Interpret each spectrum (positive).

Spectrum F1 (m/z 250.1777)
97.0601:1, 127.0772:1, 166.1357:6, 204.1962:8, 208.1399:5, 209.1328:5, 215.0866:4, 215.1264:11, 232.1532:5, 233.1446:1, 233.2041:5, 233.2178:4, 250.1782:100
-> The ion is C13H25NNaO2+. Another ion of the same compound would help confirm this. Retention 3.3 min.

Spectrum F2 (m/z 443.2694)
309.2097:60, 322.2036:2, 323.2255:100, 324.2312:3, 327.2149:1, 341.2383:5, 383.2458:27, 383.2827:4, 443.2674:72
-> Neutral losses: C2H4O2 to 383.2458. Ranked ion formulas (unconfirmed): C20H45O6P2+ 0.10. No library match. Retention 3.2 min.

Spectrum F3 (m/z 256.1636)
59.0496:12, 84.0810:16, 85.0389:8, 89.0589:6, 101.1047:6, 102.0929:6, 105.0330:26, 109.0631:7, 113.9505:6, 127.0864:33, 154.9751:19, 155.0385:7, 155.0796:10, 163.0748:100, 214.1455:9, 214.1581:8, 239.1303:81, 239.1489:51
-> Low-mass fragments fit 89.0589 C4H9O2+, 85.0389 C3H5N2O+, 84.0810 C5H10N+, 59.0496 C3H7O+. Formula: undetermined. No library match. Retention 3.5 min.

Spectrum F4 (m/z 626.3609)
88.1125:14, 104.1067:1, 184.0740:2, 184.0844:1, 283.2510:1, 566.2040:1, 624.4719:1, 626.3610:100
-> Low-mass fragments fit 104.1067 C5H14NO+, 88.1125 C5H14N+. Formula: undetermined. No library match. Retention 3.0 min.

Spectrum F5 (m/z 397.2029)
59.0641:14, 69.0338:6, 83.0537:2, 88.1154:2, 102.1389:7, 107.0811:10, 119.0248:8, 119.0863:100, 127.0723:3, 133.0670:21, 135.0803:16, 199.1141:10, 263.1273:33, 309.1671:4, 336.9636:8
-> Low-mass fragments fit 119.0863 C9H11+, 107.0811 C3H11N2O2+. Formula: undetermined. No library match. Retention 3.0 min.

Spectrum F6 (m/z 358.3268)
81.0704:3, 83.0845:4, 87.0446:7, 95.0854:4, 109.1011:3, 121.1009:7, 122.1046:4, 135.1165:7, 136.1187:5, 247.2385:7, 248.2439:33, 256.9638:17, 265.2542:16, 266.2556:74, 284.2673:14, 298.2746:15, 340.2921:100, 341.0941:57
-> Low-mass fragments fit 135.1165 C10H15+, 121.1009 C9H13+, 87.0446 C4H7O2+. Formula: undetermined. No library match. Retention 2.8 min.

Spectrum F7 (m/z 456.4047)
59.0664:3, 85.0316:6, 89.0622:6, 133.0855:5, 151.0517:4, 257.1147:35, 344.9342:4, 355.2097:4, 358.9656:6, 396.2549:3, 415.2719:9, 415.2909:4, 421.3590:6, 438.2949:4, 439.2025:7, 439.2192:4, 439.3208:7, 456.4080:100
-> Best ion formula, uncertain: C27H54NO4+. Retention 3.1 min.

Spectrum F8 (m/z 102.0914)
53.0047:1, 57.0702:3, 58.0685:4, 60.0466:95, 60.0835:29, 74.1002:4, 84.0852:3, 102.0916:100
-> Best ion formula, uncertain: C5H12NO+. Retention 3.2 min.

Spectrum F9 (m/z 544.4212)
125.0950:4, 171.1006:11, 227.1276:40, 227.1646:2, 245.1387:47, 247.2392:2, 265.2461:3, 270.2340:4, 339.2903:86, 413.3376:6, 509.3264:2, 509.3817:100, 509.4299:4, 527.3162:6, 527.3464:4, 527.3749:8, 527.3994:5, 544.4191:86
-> Best ion formula, uncertain: C30H58NO7+. Retention 2.6 min.
Peak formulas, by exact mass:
  125.0950: C8H13O+
  171.1006: C9H15O3+
  227.1276: C12H19O4+
  245.1387: C12H21O5+
  339.2903: C21H39O3+
  509.3817: C30H53O6+
  544.4191: C30H58NO7+ precursor

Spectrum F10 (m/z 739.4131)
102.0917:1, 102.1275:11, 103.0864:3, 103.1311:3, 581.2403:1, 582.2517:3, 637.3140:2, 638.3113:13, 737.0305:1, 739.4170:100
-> Low-mass fragments fit 103.0864 C4H11N2O+, 102.1275 C6H16N+. Formula: undetermined. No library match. Retention 2.7 min.

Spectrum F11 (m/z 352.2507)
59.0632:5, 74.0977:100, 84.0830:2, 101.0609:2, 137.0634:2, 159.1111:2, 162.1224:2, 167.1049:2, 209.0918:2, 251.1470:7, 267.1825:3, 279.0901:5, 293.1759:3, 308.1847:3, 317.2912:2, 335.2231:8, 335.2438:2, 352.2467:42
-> Best ion formula, uncertain: C20H34NO4+. This scan alone may not settle the call. Retention 3.0 min.

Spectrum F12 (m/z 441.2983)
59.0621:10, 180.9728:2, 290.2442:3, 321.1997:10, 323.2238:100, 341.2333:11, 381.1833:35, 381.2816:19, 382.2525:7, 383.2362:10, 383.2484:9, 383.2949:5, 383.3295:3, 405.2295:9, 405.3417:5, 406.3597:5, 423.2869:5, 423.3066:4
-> Best ion formula, uncertain: C26H42NaO4+. Another ion of the same compound would help confirm this. Retention 3.3 min.
Peak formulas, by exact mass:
  323.2238: C19H31O4+
  383.2949: C26H39O2+
  423.2869: C26H40NaO3+

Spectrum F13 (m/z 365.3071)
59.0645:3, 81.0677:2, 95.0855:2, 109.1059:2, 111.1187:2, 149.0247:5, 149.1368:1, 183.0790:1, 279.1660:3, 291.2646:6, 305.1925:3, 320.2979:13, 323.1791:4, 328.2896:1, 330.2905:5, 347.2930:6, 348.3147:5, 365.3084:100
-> Low-mass fragments fit 95.0855 C7H11+. Formula: undetermined. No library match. Retention 3.1 min.

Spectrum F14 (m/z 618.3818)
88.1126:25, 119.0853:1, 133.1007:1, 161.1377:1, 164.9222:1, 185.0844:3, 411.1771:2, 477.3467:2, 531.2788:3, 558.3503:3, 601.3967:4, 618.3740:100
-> Low-mass fragments fit 133.1007 C10H13+, 88.1126 C5H14N+. Formula: undetermined. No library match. Retention 3.1 min.

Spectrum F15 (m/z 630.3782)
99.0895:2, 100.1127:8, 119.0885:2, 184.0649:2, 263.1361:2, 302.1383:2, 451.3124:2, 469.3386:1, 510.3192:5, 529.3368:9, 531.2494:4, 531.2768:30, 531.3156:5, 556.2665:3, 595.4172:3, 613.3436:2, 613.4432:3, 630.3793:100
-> Low-mass fragments fit 100.1127 C6H14N+. Ranked ion formulas (unconfirmed): C32H57NO9P+ 0.16. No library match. Retention 3.1 min.

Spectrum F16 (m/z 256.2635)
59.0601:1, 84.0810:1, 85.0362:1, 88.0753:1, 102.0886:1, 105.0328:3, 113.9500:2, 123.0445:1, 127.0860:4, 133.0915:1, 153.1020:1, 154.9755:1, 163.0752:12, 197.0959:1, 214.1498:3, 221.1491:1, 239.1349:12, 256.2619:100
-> Best ion formula, uncertain: C16H34NO+. This spectrum alone may not be enough to confirm it. Retention 2.5 min.

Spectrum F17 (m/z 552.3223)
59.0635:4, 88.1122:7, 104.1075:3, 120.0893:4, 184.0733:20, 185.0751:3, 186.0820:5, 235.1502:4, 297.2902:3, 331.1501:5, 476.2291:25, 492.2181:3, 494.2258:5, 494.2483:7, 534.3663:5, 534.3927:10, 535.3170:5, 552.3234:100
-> Low-mass fragments fit 104.1075 C5H14NO+, 88.1122 C5H14N+. Formula: undetermined. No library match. Retention 2.5 min.

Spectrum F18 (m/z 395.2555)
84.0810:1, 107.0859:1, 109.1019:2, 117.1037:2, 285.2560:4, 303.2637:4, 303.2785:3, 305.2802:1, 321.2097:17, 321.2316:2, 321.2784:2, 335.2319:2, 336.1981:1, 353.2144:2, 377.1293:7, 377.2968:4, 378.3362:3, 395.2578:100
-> Low-mass fragments fit 109.1019 C8H13+, 107.0859 C8H11+, 84.0810 C5H10N+. Formula: undetermined. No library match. Retention 3.0 min.

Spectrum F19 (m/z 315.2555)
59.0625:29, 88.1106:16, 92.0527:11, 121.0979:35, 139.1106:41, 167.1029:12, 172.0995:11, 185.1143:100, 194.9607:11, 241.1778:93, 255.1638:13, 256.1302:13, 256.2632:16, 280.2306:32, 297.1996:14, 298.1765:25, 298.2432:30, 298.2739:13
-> The ion is C18H35O4+. This scan alone may not settle the call. Retention 2.4 min.

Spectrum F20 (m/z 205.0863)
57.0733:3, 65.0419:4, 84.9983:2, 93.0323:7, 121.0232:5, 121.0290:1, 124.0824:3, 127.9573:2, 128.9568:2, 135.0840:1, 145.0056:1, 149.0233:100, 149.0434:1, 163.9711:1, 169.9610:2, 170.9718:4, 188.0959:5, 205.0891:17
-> Likely Monobutyl phthalate, CCCCOC(=O)c1ccccc1C(=O)O (C12H14O4, [M+H-H2O]+). This scan alone may not settle the call. Retention 3.2 min.
Peak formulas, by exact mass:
  149.0233: C8H5O3+
Possible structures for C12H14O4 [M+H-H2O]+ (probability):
  Monobutyl phthalate, CCCCOC(=O)c1ccccc1C(=O)O (0.74)
  something else (0.26)

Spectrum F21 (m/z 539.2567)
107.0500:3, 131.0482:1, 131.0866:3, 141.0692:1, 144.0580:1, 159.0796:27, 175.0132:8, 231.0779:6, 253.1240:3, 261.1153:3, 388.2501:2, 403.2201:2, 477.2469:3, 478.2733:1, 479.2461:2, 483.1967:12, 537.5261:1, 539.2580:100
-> Low-mass fragments fit 131.0866 C10H11+, 107.0500 C7H7O+. Formula: undetermined. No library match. Retention 3.0 min.

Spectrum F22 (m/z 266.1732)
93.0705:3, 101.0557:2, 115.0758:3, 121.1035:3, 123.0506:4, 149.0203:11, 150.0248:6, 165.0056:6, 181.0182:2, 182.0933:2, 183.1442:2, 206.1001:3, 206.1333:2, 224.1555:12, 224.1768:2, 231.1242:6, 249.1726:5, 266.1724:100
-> The ion is C13H25NNaO3+. Another ion of the same compound would help confirm this. Retention 3.3 min.

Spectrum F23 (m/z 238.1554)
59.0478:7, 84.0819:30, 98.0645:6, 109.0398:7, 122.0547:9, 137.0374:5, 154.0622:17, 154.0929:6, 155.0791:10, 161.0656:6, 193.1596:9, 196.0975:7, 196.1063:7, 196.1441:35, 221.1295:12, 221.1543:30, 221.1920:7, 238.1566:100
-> C12H20N3O2+; most likely C12H19N3O2 as [M+H]+. No structure assigned. Retention 3.1 min.

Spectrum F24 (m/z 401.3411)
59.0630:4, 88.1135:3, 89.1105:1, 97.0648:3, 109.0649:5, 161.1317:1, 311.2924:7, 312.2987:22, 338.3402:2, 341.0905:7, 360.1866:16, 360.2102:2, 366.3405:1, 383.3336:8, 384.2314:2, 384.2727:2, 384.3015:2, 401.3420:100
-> Best ion formula, uncertain: C27H45O2+. Retention 2.4 min.

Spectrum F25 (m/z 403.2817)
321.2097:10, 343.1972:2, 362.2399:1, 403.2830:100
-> The ion is C23H40NaO4+. Another ion of the same compound would help confirm this. Retention 2.5 min.

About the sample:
Organism or sample type: Homo sapiens
Study design: Lipidomics of HuH-7_Lok liver cell lines with stable overexpression or shRNA knockdown of NAFLD-associated genes such as PNPLA3, GCKR, PPP1R3B and TM6SF2. All cells were loaded with oleate-BSA before collection. The design compares modified lines with vector or non-targeting controls.
Treatment: BSA-oleate
Strain: HuH-7_Lok
Genotype: PNPLA3 I148M variant overexpression
Dose: 200 µM oleate for 24 h
Material: HuH-7_Lok liver cell line cells
Medium: delipidated serum DMEM
Title: Metabolomics Workbench ST000679 - GNPS - Functional genomics study on Non Alcoholic fatty liver disease (NAFLD) - part II
